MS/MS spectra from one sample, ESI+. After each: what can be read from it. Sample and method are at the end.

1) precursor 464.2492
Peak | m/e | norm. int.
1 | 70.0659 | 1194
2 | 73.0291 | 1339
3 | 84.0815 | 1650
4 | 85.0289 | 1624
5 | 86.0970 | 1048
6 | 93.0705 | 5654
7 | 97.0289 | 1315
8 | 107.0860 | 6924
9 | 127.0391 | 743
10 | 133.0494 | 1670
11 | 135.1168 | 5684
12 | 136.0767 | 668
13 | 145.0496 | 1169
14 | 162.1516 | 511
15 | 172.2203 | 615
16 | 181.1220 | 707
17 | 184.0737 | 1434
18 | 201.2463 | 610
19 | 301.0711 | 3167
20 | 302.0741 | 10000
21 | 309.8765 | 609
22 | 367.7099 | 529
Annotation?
Composition C21H38NO10+; not identified further. Likely class: Prenol lipids. This scan alone may not settle the call. Confidence 0.98. RT = 5.3 min.
Peak formulas, by exact mass: 73.0291 = C3H5O2+ | 85.0289 = C4H5O2+ | 93.0705 = C7H9+ | 97.0289 = C5H5O2+ | 107.0860 = C8H11+ | 127.0391 = C6H7O3+ | 133.0494 = C5H9O4+ | 135.1168 = C10H15+ | 145.0496 = C6H9O4+ | 181.1220 = C11H17O2+ | 184.0737 = C9H12O4+•

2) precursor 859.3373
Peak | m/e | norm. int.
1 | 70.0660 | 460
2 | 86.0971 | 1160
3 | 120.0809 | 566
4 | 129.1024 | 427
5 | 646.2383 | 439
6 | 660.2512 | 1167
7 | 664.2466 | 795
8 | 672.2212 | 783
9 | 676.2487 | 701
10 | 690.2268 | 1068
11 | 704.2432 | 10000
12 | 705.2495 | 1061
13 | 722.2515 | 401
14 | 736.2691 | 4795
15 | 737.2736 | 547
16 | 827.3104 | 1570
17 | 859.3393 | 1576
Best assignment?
Ion formula probably C42H52N4NaO14+. Confidence 0.63. RT = 5.3 min.
Peak formulas, by exact mass: 70.0660 = C4H8N+ | 86.0971 = C5H12N+ | 120.0809 = C8H10N+ | 129.1024 = C6H13N2O+ | 690.2268 = C33H37N3NaO12+ | 722.2515 = C34H41N3NaO13+ | 736.2691 = C35H43N3NaO13+ | 827.3104 = C41H48N4NaO13+ (loss of CH4O) | 859.3393 = precursor

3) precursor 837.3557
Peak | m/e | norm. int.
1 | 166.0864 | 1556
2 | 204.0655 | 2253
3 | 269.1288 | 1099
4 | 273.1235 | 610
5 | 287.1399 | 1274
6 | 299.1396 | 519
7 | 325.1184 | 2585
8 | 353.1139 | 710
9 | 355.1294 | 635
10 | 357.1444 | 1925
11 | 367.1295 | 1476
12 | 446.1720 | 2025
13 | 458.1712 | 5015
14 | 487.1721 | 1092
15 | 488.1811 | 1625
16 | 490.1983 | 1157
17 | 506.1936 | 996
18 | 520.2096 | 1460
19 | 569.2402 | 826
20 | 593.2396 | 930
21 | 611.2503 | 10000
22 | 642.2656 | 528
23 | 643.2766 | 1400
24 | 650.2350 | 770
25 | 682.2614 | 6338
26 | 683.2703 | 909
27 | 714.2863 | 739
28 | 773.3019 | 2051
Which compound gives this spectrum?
Ion formula probably C42H53N4O14+. Confidence 0.69. RT = 5.3 min.
Peak formulas, by exact mass: 166.0864 = C9H12NO2+ | 204.0655 = C11H10NO3+ | 269.1288 = C16H17N2O2+ | 273.1235 = C15H17N2O3+ | 287.1399 = C16H19N2O3+ | 299.1396 = C17H19N2O3+ | 325.1184 = C18H17N2O4+ | 353.1139 = C19H17N2O5+ | 355.1294 = C19H19N2O5+ | 357.1444 = C19H21N2O5+ | 367.1295 = C20H19N2O5+ | 446.1720 = C25H24N3O5+ | 458.1712 = C26H24N3O5+ | 487.1721 = C24H27N2O9+ | 488.1811 = C27H26N3O6+ | 490.1983 = C27H28N3O6+ | 506.1936 = C27H28N3O7+ | 520.2096 = C28H30N3O7+ | 593.2396 = C33H37O10+ | 642.2656 = C32H40N3O11+ | 650.2350 = C33H36N3O11+ | 682.2614 = C34H40N3O12+ | 683.2703 = C36H43O13+ | 714.2863 = C35H44N3O13+ | 773.3019 = C40H45N4O12+ (loss of C2H8O2)

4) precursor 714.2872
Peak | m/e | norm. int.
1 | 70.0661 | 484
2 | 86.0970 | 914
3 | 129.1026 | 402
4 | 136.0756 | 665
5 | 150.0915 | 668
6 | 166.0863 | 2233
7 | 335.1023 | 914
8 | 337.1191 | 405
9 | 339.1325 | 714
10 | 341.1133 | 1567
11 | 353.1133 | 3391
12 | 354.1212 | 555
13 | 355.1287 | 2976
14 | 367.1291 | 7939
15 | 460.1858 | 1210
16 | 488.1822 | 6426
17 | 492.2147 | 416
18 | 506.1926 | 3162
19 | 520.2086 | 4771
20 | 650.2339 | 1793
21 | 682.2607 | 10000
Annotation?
Likely formula C35H43N3O13 ([M+H]+, ion C35H44N3O13+). Confidence 0.88. RT = 5.3 min.
Peak formulas, by exact mass: 70.0661 = C4H8N+ | 86.0970 = C5H12N+ | 129.1026 = C6H13N2O+ | 136.0756 = C8H10NO+ | 150.0915 = C9H12NO+ | 166.0863 = C9H12NO2+ | 335.1023 = C19H15N2O4+ | 337.1191 = C19H17N2O4+ | 341.1133 = C18H17N2O5+ | 353.1133 = C19H17N2O5+ | 355.1287 = C19H19N2O5+ | 367.1291 = C20H19N2O5+ | 460.1858 = C26H26N3O5+ | 488.1822 = C27H26N3O6+ | 492.2147 = C27H30N3O6+ | 506.1926 = C27H28N3O7+ | 520.2086 = C28H30N3O7+ | 650.2339 = C33H36N3O11+ (loss of C2H8O2) | 682.2607 = C34H40N3O12+ (loss of CH4O)

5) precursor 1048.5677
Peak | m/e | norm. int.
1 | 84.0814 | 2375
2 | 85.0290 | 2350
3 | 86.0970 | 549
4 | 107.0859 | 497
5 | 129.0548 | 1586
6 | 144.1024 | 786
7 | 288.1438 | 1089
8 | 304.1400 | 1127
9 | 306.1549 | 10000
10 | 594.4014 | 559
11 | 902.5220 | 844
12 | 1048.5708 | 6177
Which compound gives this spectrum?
Ion formula probably C51H86NO21+. Confidence 0.66. RT = 5.4 min.
Peak formulas, by exact mass: 84.0814 = C5H10N+ | 85.0290 = C4H5O2+ | 86.0970 = C5H12N+ | 107.0859 = C8H11+ | 129.0548 = C6H9O3+ | 144.1024 = C7H14NO2+ | 288.1438 = C13H22NO6+ | 304.1400 = C13H22NO7+ | 306.1549 = C13H24NO7+ | 594.4014 = C33H56NO8+ | 1048.5708 = precursor

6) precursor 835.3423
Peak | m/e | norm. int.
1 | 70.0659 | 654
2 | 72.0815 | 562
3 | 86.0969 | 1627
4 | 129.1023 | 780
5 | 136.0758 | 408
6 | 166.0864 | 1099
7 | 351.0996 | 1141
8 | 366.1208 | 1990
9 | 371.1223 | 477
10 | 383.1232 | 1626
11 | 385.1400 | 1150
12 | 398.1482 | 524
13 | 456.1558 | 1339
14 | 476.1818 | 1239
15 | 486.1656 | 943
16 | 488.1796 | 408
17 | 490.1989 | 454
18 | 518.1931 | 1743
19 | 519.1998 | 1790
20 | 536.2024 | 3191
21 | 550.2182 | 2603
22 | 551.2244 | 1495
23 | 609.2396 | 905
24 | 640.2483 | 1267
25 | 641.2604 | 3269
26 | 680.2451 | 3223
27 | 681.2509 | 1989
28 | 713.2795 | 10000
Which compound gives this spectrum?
Ion formula probably C42H51N4O14+. Confidence 0.76. RT = 5.4 min.
Peak formulas, by exact mass: 70.0659 = C4H8N+ | 72.0815 = C4H10N+ | 86.0969 = C5H12N+ | 129.1023 = C6H13N2O+ | 136.0758 = C8H10NO+ | 166.0864 = C9H12NO2+ | 366.1208 = C20H18N2O5+• | 383.1232 = C20H19N2O6+ | 385.1400 = C20H21N2O6+ | 456.1558 = C26H22N3O5+ | 476.1818 = C26H26N3O6+ | 486.1656 = C27H24N3O6+ | 490.1989 = C27H28N3O6+ | 518.1931 = C28H28N3O7+ | 519.1998 = C25H31N2O10+ | 536.2024 = C28H30N3O8+ | 550.2182 = C29H32N3O8+ | 551.2244 = C26H35N2O11+ | 680.2451 = C34H38N3O12+ | 713.2795 = C37H45O14+

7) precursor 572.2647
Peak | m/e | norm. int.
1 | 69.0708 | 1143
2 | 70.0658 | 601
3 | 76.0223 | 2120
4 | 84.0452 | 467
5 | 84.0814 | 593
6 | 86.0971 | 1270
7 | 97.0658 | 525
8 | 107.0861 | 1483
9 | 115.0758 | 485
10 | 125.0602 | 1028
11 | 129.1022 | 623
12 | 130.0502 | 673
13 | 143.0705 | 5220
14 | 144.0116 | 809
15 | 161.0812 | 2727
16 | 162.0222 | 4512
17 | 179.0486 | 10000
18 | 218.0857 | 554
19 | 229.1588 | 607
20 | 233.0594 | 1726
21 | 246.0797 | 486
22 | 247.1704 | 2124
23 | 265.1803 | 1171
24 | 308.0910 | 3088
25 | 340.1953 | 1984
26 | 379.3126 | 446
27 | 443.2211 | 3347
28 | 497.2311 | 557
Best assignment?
Likely formula C26H41N3O9S ([M+H]+, ion C26H42N3O9S+). Likely class: Carboxylic acids and derivatives. Confidence 0.84. RT = 5.4 min.
Peak formulas, by exact mass: 69.0708 = C5H9+ | 70.0658 = C4H8N+ | 76.0223 = C2H6NS+ | 84.0452 = C4H6NO+ | 84.0814 = C5H10N+ | 86.0971 = C5H12N+ | 97.0658 = C6H9O+ | 107.0861 = C8H11+ | 115.0758 = C6H11O2+ | 125.0602 = C7H9O2+ | 129.1022 = C6H13N2O+ | 130.0502 = C5H8NO3+ | 143.0705 = C7H11O3+ | 144.0116 = C5H6NO2S+ | 161.0812 = C7H13O4+ | 162.0222 = C5H8NO3S+ | 218.0857 = C9H16NO3S+ | 229.1588 = C16H21O+ | 246.0797 = C10H16NO4S+ | 247.1704 = C16H23O2+ | 265.1803 = C16H25O3+ | 340.1953 = C18H30NO3S+ | 443.2211 = C21H35N2O6S+ | 497.2311 = C24H37N2O7S+ (loss of C2H5NO2)
Candidates for C26H41N3O9S [M+H]+, with the chance of each: CCCC=CC=CC(CC(=O)CCCCCC(=O)O)SCC(NC(=O)CCC(N)C(=O)O)C(=O)NCC(=O)O (in silico) (14%) | other (86%)

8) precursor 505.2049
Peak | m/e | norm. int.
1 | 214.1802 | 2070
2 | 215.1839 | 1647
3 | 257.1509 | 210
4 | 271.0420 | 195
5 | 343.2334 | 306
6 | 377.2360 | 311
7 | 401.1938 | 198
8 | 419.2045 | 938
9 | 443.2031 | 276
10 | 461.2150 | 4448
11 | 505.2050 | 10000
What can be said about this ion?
Ion formula probably C24H34NaO10+. This scan alone may not settle the call. Confidence 0.69. RT = 5.4 min.
Peak formulas, by exact mass: 257.1509 = C15H22NaO2+ | 271.0420 = C9H12NaO8+ | 401.1938 = C21H30NaO6+ | 419.2045 = C21H32NaO7+ (loss of C3H2O3) | 443.2031 = C23H32NaO7+ (loss of CH2O3) | 461.2150 = C23H34NaO8+ (loss of CO2) | 505.2050 = precursor

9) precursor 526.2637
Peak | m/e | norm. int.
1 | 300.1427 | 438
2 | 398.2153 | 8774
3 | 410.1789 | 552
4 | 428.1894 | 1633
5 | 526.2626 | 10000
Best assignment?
Ion formula probably C26H40NO10+. This scan alone may not settle the call. Confidence 0.59. RT = 5.4 min

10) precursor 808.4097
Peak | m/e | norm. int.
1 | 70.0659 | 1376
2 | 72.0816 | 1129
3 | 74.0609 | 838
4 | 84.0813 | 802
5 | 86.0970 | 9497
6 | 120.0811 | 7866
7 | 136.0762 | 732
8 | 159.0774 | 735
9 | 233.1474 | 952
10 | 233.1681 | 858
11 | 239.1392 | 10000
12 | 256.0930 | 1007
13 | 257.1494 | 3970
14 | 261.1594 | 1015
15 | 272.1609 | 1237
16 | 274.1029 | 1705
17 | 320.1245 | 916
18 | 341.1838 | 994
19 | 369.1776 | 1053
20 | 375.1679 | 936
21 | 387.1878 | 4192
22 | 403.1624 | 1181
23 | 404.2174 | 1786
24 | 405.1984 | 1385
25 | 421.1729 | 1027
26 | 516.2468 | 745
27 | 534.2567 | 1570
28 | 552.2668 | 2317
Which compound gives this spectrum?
Composition C39H63NNaO15+; not identified further. Another ion of the same compound would help confirm this. Confidence 0.93. RT = 5.4 min.
Peak formulas, by exact mass: 70.0659 = C4H8N+ | 72.0816 = C4H10N+ | 74.0609 = C3H8NO+ | 84.0813 = C5H10N+ | 86.0970 = C5H12N+ | 120.0811 = C8H10N+ | 136.0762 = C8H10NO+ | 159.0774 = C9H12NaO+ | 369.1776 = C15H29O10+ | 387.1878 = C15H31O11+ | 404.2174 = C21H33NaO6+• | 405.1984 = C15H33O12+ | 421.1729 = C18H29O11+ | 516.2468 = C24H38NO11+ | 534.2567 = C24H40NO12+ | 552.2668 = C24H42NO13+

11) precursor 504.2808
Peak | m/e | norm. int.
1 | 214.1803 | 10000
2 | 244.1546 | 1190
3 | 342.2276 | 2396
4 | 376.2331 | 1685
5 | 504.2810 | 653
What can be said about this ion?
Ion formula probably C24H42NO10+. Confidence 0.75. RT = 5.4 min.
Peak formulas, by exact mass: 214.1803 = C12H24NO2+ | 244.1546 = C12H22NO4+ | 342.2276 = C18H32NO5+ | 376.2331 = C18H34NO7+ | 504.2810 = precursor

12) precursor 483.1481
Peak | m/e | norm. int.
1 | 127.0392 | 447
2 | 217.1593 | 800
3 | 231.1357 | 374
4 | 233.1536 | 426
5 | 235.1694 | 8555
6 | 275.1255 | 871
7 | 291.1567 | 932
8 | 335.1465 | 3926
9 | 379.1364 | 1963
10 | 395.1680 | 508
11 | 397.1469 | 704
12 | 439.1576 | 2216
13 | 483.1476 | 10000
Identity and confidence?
Ion formula probably C20H28NaO12+. Confidence 0.59. RT = 5.4 min.
Peak formulas, by exact mass: 127.0392 = C6H7O3+ | 217.1593 = C15H21O+ | 231.1357 = C13H20NaO2+ | 233.1536 = C15H21O2+ | 235.1694 = C15H23O2+ | 275.1255 = C14H20NaO4+ | 291.1567 = C15H24NaO4+ | 335.1465 = C16H24NaO6+ | 379.1364 = C17H24NaO8+ | 395.1680 = C18H28NaO8+ (loss of C2O4) | 397.1469 = C17H26NaO9+ (loss of C3H2O3) | 439.1576 = C19H28NaO10+ (loss of CO2) | 483.1476 = precursor

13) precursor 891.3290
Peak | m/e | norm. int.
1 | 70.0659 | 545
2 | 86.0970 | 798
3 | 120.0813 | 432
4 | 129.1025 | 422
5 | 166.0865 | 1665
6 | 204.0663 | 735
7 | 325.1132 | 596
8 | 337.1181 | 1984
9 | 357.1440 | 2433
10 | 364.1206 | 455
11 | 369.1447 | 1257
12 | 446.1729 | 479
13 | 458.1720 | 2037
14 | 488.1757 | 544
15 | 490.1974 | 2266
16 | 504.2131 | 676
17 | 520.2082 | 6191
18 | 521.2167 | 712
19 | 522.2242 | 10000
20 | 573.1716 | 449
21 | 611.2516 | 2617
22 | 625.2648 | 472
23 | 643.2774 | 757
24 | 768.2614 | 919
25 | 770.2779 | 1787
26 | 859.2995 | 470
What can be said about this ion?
[M+H]+ of C44H50N4O16; a weak lead is Ep-PxB-4, C=CC1=C(C)C(=Cc2[nH]c(C3c4[nH]c(Cc5[nH]c(C=O)c(C)c5CCOC5OC(COC(=O)CC(=O)O)C(O)C(O)C5O)c(C)c4C(=O)C3C(=O)OC)c(CCC(=O)O)c2C)NC1=O or something close to it. This scan alone may not settle the call. Confidence 0.67. RT = 5.4 min.
Peak formulas, by exact mass: 70.0659 = C4H8N+ | 86.0970 = C5H12N+ | 120.0813 = C8H10N+ | 129.1025 = C6H13N2O+ | 166.0865 = C9H12NO2+ | 204.0663 = C11H10NO3+ | 325.1132 = C12H21O10+ | 337.1181 = C19H17N2O4+ | 357.1440 = C19H21N2O5+ | 364.1206 = C9H22N3O12+ | 369.1447 = C20H21N2O5+ | 446.1729 = C25H24N3O5+ | 458.1720 = C26H24N3O5+ | 490.1974 = C27H28N3O6+ | 504.2131 = C28H30N3O6+ | 520.2082 = C28H30N3O7+ | 521.2167 = C30H33O8+ | 522.2242 = C28H32N3O7+ | 573.1716 = C27H29N2O12+ | 768.2614 = C37H42N3O15+ | 770.2779 = C37H44N3O15+
Candidates for C44H50N4O16 [M+H]+, with the chance of each: Ep-PxB-4, C=CC1=C(C)C(=Cc2[nH]c(C3c4[nH]c(Cc5[nH]c(C=O)c(C)c5CCOC5OC(COC(=O)CC(=O)O)C(O)C(O)C5O)c(C)c4C(=O)C3C(=O)OC)c(CCC(=O)O)c2C)NC1=O (67%) | other (33%)

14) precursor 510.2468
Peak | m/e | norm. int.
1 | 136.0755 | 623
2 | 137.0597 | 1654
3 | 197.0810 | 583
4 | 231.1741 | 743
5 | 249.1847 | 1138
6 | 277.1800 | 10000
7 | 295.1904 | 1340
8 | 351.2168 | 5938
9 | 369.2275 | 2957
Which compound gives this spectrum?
Candidate ion formulas, none certain: C29H36NO7+ (score 0.54, explains 97%); C27H37NNaO7+ (score 0.23, explains 97%). Top candidate: [M+H]+ of C29H35NO7. If C29H36NO7+: fragment formulas: 351.2168 C20H31O5+, 295.1904 C17H27O4+, 277.1800 C17H25O3+, 249.1847 C16H25O2+, 231.1741 C16H23O+, 197.0810 C10H13O4+, 137.0597 C8H9O2+, 136.0755 C8H10NO+. RT = 5.5 min

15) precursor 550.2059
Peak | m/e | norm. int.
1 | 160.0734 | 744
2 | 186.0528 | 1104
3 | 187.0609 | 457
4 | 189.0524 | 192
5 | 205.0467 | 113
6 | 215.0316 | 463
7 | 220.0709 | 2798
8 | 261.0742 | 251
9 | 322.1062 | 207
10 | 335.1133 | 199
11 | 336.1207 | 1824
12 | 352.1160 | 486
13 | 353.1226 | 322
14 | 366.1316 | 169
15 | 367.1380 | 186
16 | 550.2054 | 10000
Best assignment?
Likely formula C28H33NO9 ([M+Na]+, ion C28H33NNaO9+). Confidence 0.89. RT = 5.5 min.
Peak formulas, by exact mass: 160.0734 = C8H11NNaO+ | 186.0528 = C9H9NNaO2+ | 187.0609 = C8H11O5+ | 189.0524 = C9H10NaO3+ | 205.0467 = C9H10NaO4+ | 215.0316 = C10H8NaO4+ | 220.0709 = C10H13NaO4+• | 261.0742 = C12H14NaO5+ | 322.1062 = C17H17NNaO4+ | 335.1133 = C17H19O7+ | 336.1207 = C18H19NNaO4+ | 352.1160 = C18H19NNaO5+ | 366.1316 = C19H21NNaO5+ | 550.2054 = precursor

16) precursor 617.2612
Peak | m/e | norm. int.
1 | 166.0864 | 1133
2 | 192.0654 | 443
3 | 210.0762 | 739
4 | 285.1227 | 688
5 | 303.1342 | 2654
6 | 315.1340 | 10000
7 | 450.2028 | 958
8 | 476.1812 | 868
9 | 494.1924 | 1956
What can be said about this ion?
Likely formula C33H36N4O8 ([M+H]+, ion C33H37N4O8+). Likely class: Tetrapyrroles and derivatives. Confidence 0.78. RT = 5.5 min.
Peak formulas, by exact mass: 166.0864 = C9H12NO2+ | 192.0654 = C10H10NO3+ | 210.0762 = C10H12NO4+ | 285.1227 = C16H17N2O3+ | 303.1342 = C16H19N2O4+ | 315.1340 = C17H19N2O4+ | 450.2028 = C25H28N3O5+ | 476.1812 = C26H26N3O6+ | 494.1924 = C26H28N3O7+

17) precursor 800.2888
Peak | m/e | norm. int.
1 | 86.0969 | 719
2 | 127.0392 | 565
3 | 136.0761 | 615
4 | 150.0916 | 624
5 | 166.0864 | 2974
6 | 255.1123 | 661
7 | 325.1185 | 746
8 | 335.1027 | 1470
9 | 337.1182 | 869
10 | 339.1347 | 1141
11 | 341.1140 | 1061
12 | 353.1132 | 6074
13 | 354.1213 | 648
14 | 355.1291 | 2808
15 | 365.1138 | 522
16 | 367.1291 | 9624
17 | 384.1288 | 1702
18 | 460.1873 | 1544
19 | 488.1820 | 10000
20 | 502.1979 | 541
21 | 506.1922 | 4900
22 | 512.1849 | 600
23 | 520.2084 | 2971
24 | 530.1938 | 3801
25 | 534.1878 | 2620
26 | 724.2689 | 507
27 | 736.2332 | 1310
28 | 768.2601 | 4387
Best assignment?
Small ions: 150.0916 C9H12NO+, 136.0761 C8H10NO+, 127.0392 C6H7O3+, 86.0969 C5H12N+. RT = 5.5 min

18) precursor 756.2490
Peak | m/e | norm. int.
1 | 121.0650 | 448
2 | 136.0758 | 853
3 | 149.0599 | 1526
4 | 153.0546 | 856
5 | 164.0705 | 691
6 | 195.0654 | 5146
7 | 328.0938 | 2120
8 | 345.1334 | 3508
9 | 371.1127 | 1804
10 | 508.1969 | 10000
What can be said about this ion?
Likely formula C37H41NO16 ([M+H]+, ion C37H42NO16+). Confidence 0.75. RT = 5.5 min.
Peak formulas, by exact mass: 121.0650 = C8H9O+ | 136.0758 = C8H10NO+ | 149.0599 = C9H9O2+ | 153.0546 = C8H9O3+ | 164.0705 = C9H10NO2+ | 195.0654 = C10H11O4+ | 328.0938 = C18H16O6+• | 345.1334 = C19H21O6+ | 371.1127 = C20H19O7+ | 508.1969 = C28H30NO8+

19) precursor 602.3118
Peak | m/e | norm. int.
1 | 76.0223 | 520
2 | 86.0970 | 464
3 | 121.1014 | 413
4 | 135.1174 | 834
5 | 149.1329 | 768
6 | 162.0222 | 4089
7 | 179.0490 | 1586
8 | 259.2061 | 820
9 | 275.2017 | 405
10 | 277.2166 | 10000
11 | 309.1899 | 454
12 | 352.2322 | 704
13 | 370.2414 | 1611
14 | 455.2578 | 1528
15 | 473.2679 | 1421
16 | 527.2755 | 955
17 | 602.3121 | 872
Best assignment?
Ion formula probably C28H48N3O9S+. This spectrum alone may not be enough to confirm it. Confidence 0.59. RT = 5.6 min.
Peak formulas, by exact mass: 76.0223 = C2H6NS+ | 86.0970 = C5H12N+ | 121.1014 = C9H13+ | 135.1174 = C10H15+ | 149.1329 = C11H17+ | 162.0222 = C5H8NO3S+ | 259.2061 = C18H27O+ | 275.2017 = C18H27O2+ | 277.2166 = C18H29O2+ | 370.2414 = C20H36NO3S+ | 455.2578 = C23H39N2O5S+ | 473.2679 = C23H41N2O6S+ | 602.3121 = precursor

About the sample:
Species named by the depositors: Viridiplantae
Instrument: Orbitrap Fusion
Setting: botanical garden, adult live plants
Project: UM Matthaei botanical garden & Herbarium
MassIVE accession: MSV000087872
